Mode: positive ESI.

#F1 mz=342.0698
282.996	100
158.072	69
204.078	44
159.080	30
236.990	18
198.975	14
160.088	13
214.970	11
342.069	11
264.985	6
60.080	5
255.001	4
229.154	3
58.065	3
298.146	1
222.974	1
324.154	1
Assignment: Tentative composition C15H21BrNO3+. Estimated probability 0.65. RT 3.6 min.
Peak formulas, by exact mass: 60.080 C3H10N+; 158.072 C11H10O+•; 159.080 C11H11O+ loss of C4H10BrNO2; 160.088 C11H12O+•; 198.975 C8H8BrO+ loss of C7H13NO2; 204.078 C12H12O3+•; 214.970 C8H8BrO2+ loss of C7H13NO; 236.990 C11H10BrO+ loss of C4H11NO2; 255.001 C11H12BrO2+ loss of C4H9NO; 264.985 C12H10BrO2+ loss of C3H11NO; 282.996 C12H12BrO3+ loss of C3H9N; 342.069 C15H21BrNO3+ (precursor)

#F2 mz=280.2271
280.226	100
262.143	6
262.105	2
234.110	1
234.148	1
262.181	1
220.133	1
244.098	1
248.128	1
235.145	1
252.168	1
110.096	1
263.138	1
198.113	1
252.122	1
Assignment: Tentative composition C17H30NO2+. The call may need more than this one scan. RT 3.2 min.

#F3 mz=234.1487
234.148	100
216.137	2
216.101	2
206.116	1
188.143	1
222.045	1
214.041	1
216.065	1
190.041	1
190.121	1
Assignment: Composition C14H20NO2+; not identified further. RT 3.2 min.

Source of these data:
Source given for the study: environmental samples
Acquired on: LTQ Orbitrap Elite
Preparation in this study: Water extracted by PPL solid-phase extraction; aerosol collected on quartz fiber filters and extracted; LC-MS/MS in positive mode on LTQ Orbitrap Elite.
Sample metadata: latitude and longitude as deposited: 32.87 N, 117.26 W; setting: surf zone; extract: PPL solid-phase extraction; method: LC-MS/MS positive mode, LTQ Orbitrap Elite; material: seawater or river water
Study: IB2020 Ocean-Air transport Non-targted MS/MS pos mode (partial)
